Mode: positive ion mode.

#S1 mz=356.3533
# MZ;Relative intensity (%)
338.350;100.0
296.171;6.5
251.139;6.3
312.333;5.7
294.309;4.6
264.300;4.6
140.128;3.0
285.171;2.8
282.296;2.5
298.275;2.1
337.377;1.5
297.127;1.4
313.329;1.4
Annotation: Best ion formula, uncertain: C22H46NO2+. Much of the strong signal is not assigned to this ion. Eluted at 28.6 min.

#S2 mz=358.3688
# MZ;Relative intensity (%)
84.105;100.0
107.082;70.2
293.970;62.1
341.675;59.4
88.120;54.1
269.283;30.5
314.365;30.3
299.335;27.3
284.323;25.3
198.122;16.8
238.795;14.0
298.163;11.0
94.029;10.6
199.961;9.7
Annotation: Best ion formula, uncertain: C22H48NO2+. Much of the strong signal is not assigned to this ion. Eluted at 28.0 min.

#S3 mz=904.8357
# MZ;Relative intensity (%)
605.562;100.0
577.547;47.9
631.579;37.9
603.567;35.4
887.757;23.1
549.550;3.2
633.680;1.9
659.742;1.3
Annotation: Best ion formula, uncertain: C57H110NO6+. Eluted at 28.6 min.

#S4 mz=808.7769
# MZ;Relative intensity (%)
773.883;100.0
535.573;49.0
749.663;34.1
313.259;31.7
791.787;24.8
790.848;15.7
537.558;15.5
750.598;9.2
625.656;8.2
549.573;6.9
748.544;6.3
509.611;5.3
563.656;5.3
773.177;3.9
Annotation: Best ion formula, uncertain: C51H102NO5+. Much of the strong signal is not assigned to this ion. Eluted at 28.2 min.

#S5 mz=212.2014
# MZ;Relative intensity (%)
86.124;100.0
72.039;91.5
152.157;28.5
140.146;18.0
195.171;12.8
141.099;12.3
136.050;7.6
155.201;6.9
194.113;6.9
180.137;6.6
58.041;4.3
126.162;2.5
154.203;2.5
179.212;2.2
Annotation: Best ion formula, uncertain: C13H26NO+. This scan alone may not settle the call. Much of the strong signal is not assigned to this ion. Eluted at 27.9 min.

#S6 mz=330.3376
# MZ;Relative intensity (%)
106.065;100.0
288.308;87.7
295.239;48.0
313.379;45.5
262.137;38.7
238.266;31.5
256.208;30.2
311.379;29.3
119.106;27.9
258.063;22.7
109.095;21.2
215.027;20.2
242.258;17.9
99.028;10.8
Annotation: Ion formula C20H44NO2+; adduct and structure open. Much of the strong signal is not assigned to this ion. Eluted at 28.0 min.

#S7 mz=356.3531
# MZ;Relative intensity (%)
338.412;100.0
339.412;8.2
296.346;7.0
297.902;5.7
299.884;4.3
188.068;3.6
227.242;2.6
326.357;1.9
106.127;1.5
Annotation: Best ion formula, uncertain: C22H46NO2+. Much of the strong signal is not assigned to this ion. Eluted at 28.1 min.

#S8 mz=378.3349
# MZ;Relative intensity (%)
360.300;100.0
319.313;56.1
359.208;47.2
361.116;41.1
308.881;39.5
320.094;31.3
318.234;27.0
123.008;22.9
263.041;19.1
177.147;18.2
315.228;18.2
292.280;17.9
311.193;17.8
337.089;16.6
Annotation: Ion formula C22H45NNaO2+; adduct and structure open. This ion alone may not settle the call. Much of the strong signal is not assigned to this ion. Eluted at 28.2 min.

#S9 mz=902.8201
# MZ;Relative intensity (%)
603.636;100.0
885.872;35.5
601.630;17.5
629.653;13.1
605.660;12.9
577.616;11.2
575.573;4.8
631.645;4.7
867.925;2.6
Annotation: Ion formula C57H108NO6+; adduct and structure open. This scan alone may not settle the call. Eluted at 28.3 min.

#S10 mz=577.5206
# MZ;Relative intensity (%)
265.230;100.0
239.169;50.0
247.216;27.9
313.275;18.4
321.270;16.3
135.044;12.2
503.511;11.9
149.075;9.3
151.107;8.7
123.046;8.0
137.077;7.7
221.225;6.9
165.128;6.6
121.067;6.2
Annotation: Best ion formula, uncertain: C37H69O4+. Much of the strong signal is not assigned to this ion. Eluted at 28.3 min.

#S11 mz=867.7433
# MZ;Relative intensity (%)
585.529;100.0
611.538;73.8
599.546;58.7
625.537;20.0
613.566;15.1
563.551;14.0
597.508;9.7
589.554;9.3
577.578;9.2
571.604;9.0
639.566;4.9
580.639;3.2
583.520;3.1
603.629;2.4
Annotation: Ion formula C54H100NaO6+; adduct and structure open. This scan alone may not settle the call. Eluted at 28.0 min.

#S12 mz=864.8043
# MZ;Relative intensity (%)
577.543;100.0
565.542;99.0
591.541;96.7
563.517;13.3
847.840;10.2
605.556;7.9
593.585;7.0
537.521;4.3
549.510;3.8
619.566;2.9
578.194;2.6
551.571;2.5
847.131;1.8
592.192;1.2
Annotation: Ion formula C54H106NO6+; adduct and structure open. This scan alone may not settle the call. Eluted at 28.4 min.

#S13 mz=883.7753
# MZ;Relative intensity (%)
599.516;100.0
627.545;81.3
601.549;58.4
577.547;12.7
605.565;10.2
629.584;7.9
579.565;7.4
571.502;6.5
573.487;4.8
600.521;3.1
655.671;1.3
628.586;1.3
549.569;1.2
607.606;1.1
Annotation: Ion formula C55H104NaO6+; adduct and structure open. This scan alone may not settle the call. Much of the strong signal is not assigned to this ion. Eluted at 28.8 min.

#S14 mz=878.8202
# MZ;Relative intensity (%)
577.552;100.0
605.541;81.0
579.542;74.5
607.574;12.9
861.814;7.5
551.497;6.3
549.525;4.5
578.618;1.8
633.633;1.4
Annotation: Best ion formula, uncertain: C55H108NO6+. This scan alone may not settle the call. Eluted at 28.8 min.

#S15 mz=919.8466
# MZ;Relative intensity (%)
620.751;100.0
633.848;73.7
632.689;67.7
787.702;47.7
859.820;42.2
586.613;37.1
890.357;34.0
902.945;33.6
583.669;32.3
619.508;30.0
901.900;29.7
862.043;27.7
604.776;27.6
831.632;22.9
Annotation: Best ion formula, uncertain: C57H111N2O6+. This ion alone may not settle the call. Eluted at 28.7 min.

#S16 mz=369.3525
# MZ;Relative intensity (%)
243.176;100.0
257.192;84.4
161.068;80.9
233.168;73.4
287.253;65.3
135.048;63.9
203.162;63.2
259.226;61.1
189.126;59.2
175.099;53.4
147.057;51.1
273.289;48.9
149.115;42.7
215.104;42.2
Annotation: Best ion formula, uncertain: C27H45+. This scan alone may not settle the call. Much of the strong signal is not assigned to this ion. Eluted at 28.6 min.

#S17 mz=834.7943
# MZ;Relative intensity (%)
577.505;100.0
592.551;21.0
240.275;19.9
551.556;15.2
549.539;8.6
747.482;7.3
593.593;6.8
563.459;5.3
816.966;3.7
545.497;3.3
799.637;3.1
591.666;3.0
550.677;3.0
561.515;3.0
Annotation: Best ion formula, uncertain: C53H104NO5+. This scan alone may not settle the call. Eluted at 28.8 min.

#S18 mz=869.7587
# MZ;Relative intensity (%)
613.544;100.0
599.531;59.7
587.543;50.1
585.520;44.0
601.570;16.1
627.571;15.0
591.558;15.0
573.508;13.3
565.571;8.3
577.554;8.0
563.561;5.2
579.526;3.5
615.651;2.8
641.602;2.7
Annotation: Best ion formula, uncertain: C56H101O6+. This scan alone may not settle the call. Eluted at 28.5 min.

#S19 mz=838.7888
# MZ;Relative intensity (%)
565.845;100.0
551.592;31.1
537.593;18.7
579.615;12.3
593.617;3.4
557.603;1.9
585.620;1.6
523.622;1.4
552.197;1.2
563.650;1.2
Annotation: Best ion formula, uncertain: C52H104NO6+. This scan alone may not settle the call. Much of the strong signal is not assigned to this ion. Eluted at 28.5 min.

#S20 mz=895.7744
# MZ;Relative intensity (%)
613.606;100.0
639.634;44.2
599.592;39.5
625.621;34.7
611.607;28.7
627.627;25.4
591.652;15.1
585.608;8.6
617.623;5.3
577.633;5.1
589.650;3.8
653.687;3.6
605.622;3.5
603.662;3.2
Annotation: Ion formula C56H104NaO6+; adduct and structure open. This scan alone may not settle the call. Eluted at 28.5 min.

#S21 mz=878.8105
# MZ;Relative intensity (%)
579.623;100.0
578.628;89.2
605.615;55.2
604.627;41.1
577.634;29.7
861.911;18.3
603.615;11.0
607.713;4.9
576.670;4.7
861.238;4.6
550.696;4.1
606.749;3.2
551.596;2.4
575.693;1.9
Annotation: Best ion formula, uncertain: C55H106NO6+. What was isolated is the M+2 isotope of that ion. Eluted at 28.2 min.

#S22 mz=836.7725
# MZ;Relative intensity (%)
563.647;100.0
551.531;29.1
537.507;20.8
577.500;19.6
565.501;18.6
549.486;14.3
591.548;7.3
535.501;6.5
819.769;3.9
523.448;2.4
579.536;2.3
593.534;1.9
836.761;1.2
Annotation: Best ion formula, uncertain: C52H102NO6+. Eluted at 28.1 min.

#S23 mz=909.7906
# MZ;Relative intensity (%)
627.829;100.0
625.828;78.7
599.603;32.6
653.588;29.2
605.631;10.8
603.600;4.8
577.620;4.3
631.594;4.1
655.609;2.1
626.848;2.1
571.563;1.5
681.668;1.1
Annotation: Ion formula C57H106NaO6+; adduct and structure open. This scan alone may not settle the call. Much of the strong signal is not assigned to this ion. Eluted at 28.6 min.

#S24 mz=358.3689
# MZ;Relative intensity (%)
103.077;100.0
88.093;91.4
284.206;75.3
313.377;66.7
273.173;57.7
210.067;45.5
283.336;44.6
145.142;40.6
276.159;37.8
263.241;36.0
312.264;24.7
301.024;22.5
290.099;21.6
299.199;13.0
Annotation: Ion formula C22H48NO2+; adduct and structure open. Much of the strong signal is not assigned to this ion. Eluted at 28.6 min.

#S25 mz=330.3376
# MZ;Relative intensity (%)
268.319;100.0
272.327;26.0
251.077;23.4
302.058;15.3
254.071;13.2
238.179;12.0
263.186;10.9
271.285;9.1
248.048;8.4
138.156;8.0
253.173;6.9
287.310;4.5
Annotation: Best ion formula, uncertain: C20H44NO2+. Eluted at 28.4 min.

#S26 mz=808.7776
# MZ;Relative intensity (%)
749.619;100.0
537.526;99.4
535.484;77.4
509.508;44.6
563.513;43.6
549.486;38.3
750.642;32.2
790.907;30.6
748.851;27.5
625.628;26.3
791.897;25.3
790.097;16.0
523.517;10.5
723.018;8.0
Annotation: Best ion formula, uncertain: C51H102NO5+. Much of the strong signal is not assigned to this ion. Eluted at 28.6 min.

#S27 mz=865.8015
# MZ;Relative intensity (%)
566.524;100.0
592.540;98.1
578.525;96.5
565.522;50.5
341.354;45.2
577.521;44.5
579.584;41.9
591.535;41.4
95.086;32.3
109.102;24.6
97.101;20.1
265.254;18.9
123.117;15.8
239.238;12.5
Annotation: Best ion formula, uncertain: C53H105N2O6+. This scan alone may not settle the call. (p = 0.77). Eluted at 28.4 min.
Peaks: 95.086 C7H11+; 97.101 C7H13+; 109.102 C8H13+; 123.117 C9H15+; 239.238 C16H31O+; 265.254 C18H33O+; 341.354 C21H45N2O+; 565.522 C36H69O4+; 577.521 C37H69O4+; 579.584 C37H75N2O2+; 591.535 C33H71N2O6+

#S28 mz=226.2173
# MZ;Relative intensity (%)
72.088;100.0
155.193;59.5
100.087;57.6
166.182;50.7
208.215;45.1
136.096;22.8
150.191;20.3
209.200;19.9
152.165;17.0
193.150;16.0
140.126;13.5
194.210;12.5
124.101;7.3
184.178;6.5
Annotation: Best ion formula, uncertain: C14H28NO+. This scan alone may not settle the call. Much of the strong signal is not assigned to this ion. Eluted at 28.1 min.

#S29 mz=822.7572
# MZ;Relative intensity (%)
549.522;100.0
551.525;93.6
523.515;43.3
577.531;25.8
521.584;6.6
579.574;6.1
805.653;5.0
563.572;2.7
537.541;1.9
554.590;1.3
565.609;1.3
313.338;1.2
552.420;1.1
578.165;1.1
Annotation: Best ion formula, uncertain: C51H100NO6+. This scan alone may not settle the call. Eluted at 28.0 min.

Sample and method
Organism or sample type: Homo sapiens
Acquired on: LTQ Orbitrap Velos
Sample: material: cells; strain: HEK293T; treatment: viral protein NSP5 C145A mutant plasmid; time: 48 h
Data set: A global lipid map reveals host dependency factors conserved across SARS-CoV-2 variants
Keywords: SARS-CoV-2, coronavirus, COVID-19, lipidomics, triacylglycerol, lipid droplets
